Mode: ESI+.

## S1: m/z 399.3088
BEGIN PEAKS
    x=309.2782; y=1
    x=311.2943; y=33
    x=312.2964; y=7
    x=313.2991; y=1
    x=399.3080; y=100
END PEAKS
[M+Na]+ of C21H44O5; a weak lead is 2-[2-[2-(2-tridecan-7-yloxyethoxy)ethoxy]ethoxy]ethanol, CCCCCCC(CCCCCC)OCCOCCOCCOCCO or something close to it. Likely class: Organooxygen compounds. Another ion of the same compound would help confirm this. (p = 0.51). Retention 552 s.
Peaks: 399.3080 precursor; 311.2943 C20H39O2+ (CH5NaO3 lost)

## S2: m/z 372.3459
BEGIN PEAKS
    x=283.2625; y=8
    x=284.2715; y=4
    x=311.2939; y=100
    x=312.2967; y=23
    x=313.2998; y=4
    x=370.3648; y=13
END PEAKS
Composition C22H46NO3+; not identified further. Likely class: Fatty Acyls. This scan alone may not settle the call. (p = 0.91). Retention 556 s.
Peaks: 311.2939 C20H39O2+ (C2H7NO lost); 283.2625 C18H35O2+ (C4H11NO lost)

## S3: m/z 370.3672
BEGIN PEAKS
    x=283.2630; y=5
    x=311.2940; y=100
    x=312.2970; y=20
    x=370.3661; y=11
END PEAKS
Likely Choline stearate, CCCCCCCCCCCCCCCCCC(=O)OCC[N+](C)(C)C or a close isomer (C23H48NO2, [M]+). (p = 0.80). Retention 557 s.
Ranked candidates for C23H48NO2 [M]+: Choline stearate, CCCCCCCCCCCCCCCCCC(=O)OCC[N+](C)(C)C 0.80; not listed 0.20
Peaks: 370.3661 precursor; 311.2940 C20H39O2+ (C3H9N lost); 283.2630 C18H35O2+ (C5H13N lost)

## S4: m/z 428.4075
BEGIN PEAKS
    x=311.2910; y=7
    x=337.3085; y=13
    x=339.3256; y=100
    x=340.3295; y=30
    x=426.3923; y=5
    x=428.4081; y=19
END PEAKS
Ion C26H54NO3+, likely [M]+ of C26H54NO3; structure open. (p = 0.81). Retention 557 s.
Ranked candidates for C26H54NO3 [M]+: CCCCCCCCCCCCCCCCCCCC(=O)OCC[N+](C)(C)CCO (in silico) 0.17; not listed 0.83
Peaks: 428.4081 precursor; 339.3256 C22H43O2+ (C4H11NO lost); 311.2910 C20H39O2+

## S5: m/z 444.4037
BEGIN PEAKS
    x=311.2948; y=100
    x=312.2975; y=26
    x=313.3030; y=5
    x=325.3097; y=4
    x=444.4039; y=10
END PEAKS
Tentative composition C26H54NO4+. (p = 0.68). Retention 559 s.
Ranked candidates for C26H54NO4 [M]+: CCCCCCCCCCCCCCCCCC(=O)OCC[N+](C)(C)CCOCCO (in silico) 0.11; not listed 0.89
Peaks: 444.4039 precursor; 311.2948 C20H39O2+

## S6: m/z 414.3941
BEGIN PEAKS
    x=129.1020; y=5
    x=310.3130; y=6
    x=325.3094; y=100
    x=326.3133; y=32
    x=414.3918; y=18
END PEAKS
Ion C25H52NO3+, likely [M]+ of C25H52NO3; structure open. (p = 0.84). Retention 566 s.
Ranked candidates for C25H52NO3 [M]+: CCCCCCCCCCCCCCCCCC(=O)OCCC[N+](C)(C)CCO (in silico) 0.11; not listed 0.89
Peaks: 414.3918 precursor; 325.3094 C21H41O2+ (C4H11NO lost); 310.3130 C20H40NO+

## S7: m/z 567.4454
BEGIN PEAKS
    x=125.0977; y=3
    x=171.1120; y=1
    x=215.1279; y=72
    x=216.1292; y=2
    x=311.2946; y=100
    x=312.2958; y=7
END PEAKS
Ion C30H63O9+, likely [M+H]+ of C30H62O9; structure open. This scan alone may not settle the call. (p = 0.78). Retention 572 s.
Ranked candidates for C30H62O9 [M+H]+: CCCCCCCCCCCCCCOCCOCCOCCOCCOCCOCCOCCOCCO 0.35; not listed 0.65
Peaks: 311.2946 C20H39O2+; 215.1279 C11H19O4+

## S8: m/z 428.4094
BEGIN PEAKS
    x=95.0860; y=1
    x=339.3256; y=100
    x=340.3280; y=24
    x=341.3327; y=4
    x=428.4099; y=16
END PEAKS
Ion C26H54NO3+, likely [M]+ of C26H54NO3; structure open. (p = 0.81). Retention 593 s.
Ranked candidates for C26H54NO3 [M]+: CCCCCCCCCCCCCCCCCCCC(=O)OCC[N+](C)(C)CCO (in silico) 0.17; not listed 0.83
Peaks: 428.4099 precursor; 339.3256 C22H43O2+ (C4H11NO lost)

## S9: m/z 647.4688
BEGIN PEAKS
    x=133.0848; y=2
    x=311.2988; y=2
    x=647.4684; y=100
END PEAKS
Ion C33H68NaO10+, likely [M+Na]+ of C33H68O10; structure open. This scan alone may not settle the call. (p = 0.72). Retention 596 s.
Ranked candidates for C33H68O10 [M+Na]+: CCCCCCCCCCCCCCCOCCOCCOCCOCCOCCOCCOCCOCCOCCO 0.17; CCCCCCCCCCCCOCC(C)OCC(C)OCC(C)OCCOCCOCCOCCOCCOCCO 0.07; CCCCCCCCCCCCCOCCOCCOCCOCCOCCOCCOCCOCCOCCOCC 0.06; not listed 0.70
Peaks: 647.4684 precursor; 133.0848 C6H13O3+

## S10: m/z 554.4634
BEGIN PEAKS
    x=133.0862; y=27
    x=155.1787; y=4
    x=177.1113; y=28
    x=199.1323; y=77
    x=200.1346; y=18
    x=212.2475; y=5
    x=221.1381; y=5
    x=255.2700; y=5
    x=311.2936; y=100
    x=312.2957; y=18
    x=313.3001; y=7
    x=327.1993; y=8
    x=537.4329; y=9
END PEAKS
Composition C29H64NO8+; not identified further. This scan alone may not settle the call. Retention 603 s.

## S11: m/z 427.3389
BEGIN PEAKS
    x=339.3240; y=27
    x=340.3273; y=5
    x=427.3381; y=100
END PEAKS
[M+Na]+ of C23H48O5; a weak lead is 2-[2-[2-(2-pentadecoxyethoxy)ethoxy]ethoxy]ethanol, CCCCCCCCCCCCCCCOCCOCCOCCOCCO or something close to it. Another ion of the same compound would help confirm this. (p = 0.64). Retention 603 s.
Peaks: 427.3381 precursor; 339.3240 C22H43O2+ (CH5NaO3 lost)

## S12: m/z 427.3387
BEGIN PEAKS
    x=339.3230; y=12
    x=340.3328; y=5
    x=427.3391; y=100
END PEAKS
[M+Na]+ of C23H48O5; a weak lead is 2-[2-[2-(2-pentadecoxyethoxy)ethoxy]ethoxy]ethanol, CCCCCCCCCCCCCCCOCCOCCOCCOCCO or something close to it. Likely class: Organooxygen compounds. Another ion of the same compound would help confirm this. (p = 0.61). Retention 604 s.
Peaks: 427.3391 precursor; 339.3230 C22H43O2+ (CH5NaO3 lost)

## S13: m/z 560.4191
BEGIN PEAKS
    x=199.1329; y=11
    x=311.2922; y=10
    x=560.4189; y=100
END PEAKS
Tentative composition C29H60NaO8+. What was isolated is the M+1 isotope of that ion. (p = 0.60). Retention 605 s.

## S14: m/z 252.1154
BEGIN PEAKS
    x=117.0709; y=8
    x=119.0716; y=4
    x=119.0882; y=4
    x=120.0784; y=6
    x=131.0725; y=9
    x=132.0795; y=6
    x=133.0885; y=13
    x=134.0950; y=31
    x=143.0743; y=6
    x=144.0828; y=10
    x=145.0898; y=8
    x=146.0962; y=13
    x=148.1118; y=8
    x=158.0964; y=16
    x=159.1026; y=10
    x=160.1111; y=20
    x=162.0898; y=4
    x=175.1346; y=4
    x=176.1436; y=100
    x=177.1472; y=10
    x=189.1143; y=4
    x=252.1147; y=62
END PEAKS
Formula candidates: C12H18N3OS+ 0.22. Retention 853 s.

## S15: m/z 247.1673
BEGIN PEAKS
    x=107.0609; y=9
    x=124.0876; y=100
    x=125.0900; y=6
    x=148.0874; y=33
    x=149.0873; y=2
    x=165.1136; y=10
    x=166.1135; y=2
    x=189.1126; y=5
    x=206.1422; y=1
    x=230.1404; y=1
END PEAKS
Tentative composition C12H19N6+. (p = 0.74). Retention 855 s.
Peaks: 189.1126 C10H13N4+ (C2H6N2 lost); 165.1136 C8H13N4+ (C4H6N2 lost); 148.0874 C8H10N3+ (C4H9N3 lost); 124.0876 C6H10N3+; 107.0609 C6H7N2+

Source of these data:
Source given for the study: Homo sapiens
Acquired on: maXis
Material: child mattress dust
Health: no asthma
Dataset: Mattress Dust
